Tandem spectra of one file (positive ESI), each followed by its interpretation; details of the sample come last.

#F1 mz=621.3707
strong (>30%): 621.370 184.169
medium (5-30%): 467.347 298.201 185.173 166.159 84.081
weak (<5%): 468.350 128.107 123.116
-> Small ions: 166.159 C11H20N+, 84.081 C5H10N+. Often a marker: 84.081 (lysine or pipecolate immonium); isomers are possible. It comes off at 2.8 min.

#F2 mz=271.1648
strong (>30%): 230.078 226.107 [C11H16NO4+ (C2H7N lost)] 212.074 208.096 [C11H14NO3+ (C2H9NO lost)] 149.107 [C9H13N2+] 144.102 [C7H14NO2+] 123.117 [C9H15+] 116.107 [C6H14NO+] 114.091 [C6H12NO+] 102.091 [C5H12NO+]
-> Ion formula probably C13H23N2O4+. A better scan would help confirm this. Confidence 0.82. It comes off at 2.8 min.

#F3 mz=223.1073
strong (>30%): 163.086 [C9H11N2O+ (C2H4O2 lost)] 145.076 [C9H9N2+ (C2H6O3 lost)]
medium (5-30%): 223.108 [C11H15N2O3+ precursor] 205.099 183.101 [C10H15O3+ (CN2 lost)] 159.969 149.023 [C8H5O3+ (C3H10N2 lost)] 141.958 135.091 [C8H11N2+ (C3H4O3 lost)] 113.964
-> C11H15N2O3+; most likely C11H14N2O3 as [M+H]+. No structure assigned. Confidence 0.74. It comes off at 2.8 min.

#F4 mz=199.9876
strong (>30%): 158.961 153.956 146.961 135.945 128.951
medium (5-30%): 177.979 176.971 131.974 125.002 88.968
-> Likely inorganic or metal-containing ion. Confidence 0.80. It comes off at 2.8 min.

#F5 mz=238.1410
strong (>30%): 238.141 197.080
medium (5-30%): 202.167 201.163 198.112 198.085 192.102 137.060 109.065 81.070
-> Composition C11H21NNaO3+; not identified further. This ion alone may not settle the call. It comes off at 2.8 min.

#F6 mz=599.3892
strong (>30%): 599.389 [C31H55N2O9+ precursor] 298.201 [C16H28NO4+] 216.123 [C10H18NO4+] 184.169 [C11H22NO+]
medium (5-30%): 499.301 [C25H43N2O8+] 202.107 [C9H16NO4+] 159.065 [C7H11O4+] 123.117 [C9H15+] 102.091 [C5H12NO+] 84.081 [C5H10N+]
-> Ion formula probably C31H55N2O9+. Confidence 0.67. It comes off at 2.8 min.

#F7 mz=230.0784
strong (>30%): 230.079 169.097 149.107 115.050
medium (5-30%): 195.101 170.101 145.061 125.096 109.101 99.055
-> Composition C11H13NNaO3+; not identified further. This ion alone may not settle the call. Some main peaks are unassigned, so the spectrum may be mixed. It comes off at 2.9 min.

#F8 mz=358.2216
strong (>30%): 358.222 [C18H32NO6+ precursor] 144.102 [C7H14NO2+]
medium (5-30%): 123.117 [C9H15+] 87.044 [C4H7O2+] 81.070 [C6H9+]
weak (<5%): 170.117 145.105 115.039 [C5H7O3+] 104.071 84.081
-> C18H32NO6+; most likely C18H31NO6 as [M+H]+. No structure assigned. Confidence 0.71. It comes off at 2.9 min.

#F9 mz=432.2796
strong (>30%): 415.253 [C18H39O10+ (NH3 lost)] 133.086 [C6H13O3+ from *CCOCCOCCO] 89.060 [C4H9O2+ from *CCOCCO]
medium (5-30%): 177.112 [C8H17O4+ from *CCOCCOCCOCCO] 87.044 [C4H7O2+]
weak (<5%): 416.255 371.226 221.137 107.070 90.063
-> [M+NH4]+ of C18H38O10, probably Nonaethylene glycol, OCCOCCOCCOCCOCCOCCOCCOCCOCCO. Class: Organooxygen compounds. Confidence 0.88. It comes off at 2.9 min.
Possible structures for C18H38O10 [M+NH4]+ (probability): Nonaethylene glycol, OCCOCCOCCOCCOCCOCCOCCOCCOCCO (0.88) | not listed (0.12)

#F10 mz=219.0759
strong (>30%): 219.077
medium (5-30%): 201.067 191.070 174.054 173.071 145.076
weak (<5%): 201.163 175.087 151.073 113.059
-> C11H11N2O3+; most likely C11H10N2O3 as [M+H]+. No structure assigned. It comes off at 2.9 min.

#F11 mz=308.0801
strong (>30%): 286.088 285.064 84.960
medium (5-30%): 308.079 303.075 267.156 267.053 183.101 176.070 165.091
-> No annotation. It comes off at 2.9 min.

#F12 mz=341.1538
strong (>30%): 279.117 [C9H16N6NaO3+ (C2H6O2 lost)] 249.107 [C8H14N6NaO2+ (C3H8O3 lost)] 217.081 [C6H11N5O4+•]
medium (5-30%): 341.153 [C11H22N6NaO5+ precursor] 323.161 305.065 264.058 263.055 219.065 116.071 [C5H10NO2+]
-> C11H22N6NaO5+; most likely C11H22N6O5 as [M+Na]+. No structure assigned. Confidence 0.73. It comes off at 2.9 min.
Possible structures for C11H22N6O5 [M+Na]+ (probability): COCNc1nc(N(CO)COC)nc(N(CO)COC)n1 (0.20) | COCN(CO)c1nc(NCO)nc(N(COC)COC)n1 (0.17) | not listed (0.63)

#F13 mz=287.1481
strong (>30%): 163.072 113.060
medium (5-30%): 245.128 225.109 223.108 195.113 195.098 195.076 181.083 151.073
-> Ion formula probably C14H23O6+. A better scan would help confirm this. Some main peaks are unassigned, so the spectrum may be mixed. It comes off at 2.9 min.

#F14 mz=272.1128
strong (>30%): 244.118 [C11H18NO5+ (CO lost)] 226.107 [C11H16NO4+ (CH2O2 lost)] 163.072
medium (5-30%): 272.113 [C12H18NO6+ precursor] 255.122 219.101 209.117 195.099 191.106 173.096
-> Ion formula probably C12H18NO6+. A better scan would help confirm this. Confidence 0.87. It comes off at 3.0 min.

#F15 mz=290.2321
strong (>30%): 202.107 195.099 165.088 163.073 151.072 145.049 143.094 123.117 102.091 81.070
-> Ion formula probably C15H32NO4+. A better scan would help confirm this. Some main peaks are unassigned, so the spectrum may be mixed. It comes off at 3.0 min.

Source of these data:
Organism: Alternaria
Instrument: Q Exactive
Preparation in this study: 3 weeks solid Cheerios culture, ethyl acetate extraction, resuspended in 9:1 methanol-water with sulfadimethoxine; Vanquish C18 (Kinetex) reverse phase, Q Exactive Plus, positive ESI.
Study design: Nearly 200 Alternaria isolates from a citizen-science soil collection were cultured in duplicate on Cheerios solid medium and extracted with ethyl acetate. LC-MS/MS profiling was used to assess chemical feature and scaffold diversity across ITS-based clades.
Material: fungal culture extract
Method: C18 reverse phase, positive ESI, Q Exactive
Time: 3 weeks
Extract: ethyl acetate
Study: Chemical and Genetic Fungal Diversity
Accession: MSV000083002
